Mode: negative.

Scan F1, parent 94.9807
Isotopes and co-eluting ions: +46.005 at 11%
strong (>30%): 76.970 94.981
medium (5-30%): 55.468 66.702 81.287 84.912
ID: CH3O3S-; most likely CH4O3S as [M-H]-. No structure assigned. A better scan would help confirm this. Elutes at 18.4 min. CE 77.
Fragment ions: m/z 94.981 CH3O3S- (precursor); m/z 76.970 CHO2S- loss of H2O
Ranked candidates for CH4O3S [M-H]-: Methanesulfonic acid, CS(=O)(=O)O 0.29; C=S(=O)(O)O 0.05; hydroxymethanesulfinic acid, O=S(O)CO 0.03; not listed 0.63

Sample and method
Source: Escherichia coli
Instrument: Thermo Orbitrap Exploris 240
Run details: material: bacterial cell pellet; strain: clinical isolate; dose: 4x MIC; time: 0 h
Title: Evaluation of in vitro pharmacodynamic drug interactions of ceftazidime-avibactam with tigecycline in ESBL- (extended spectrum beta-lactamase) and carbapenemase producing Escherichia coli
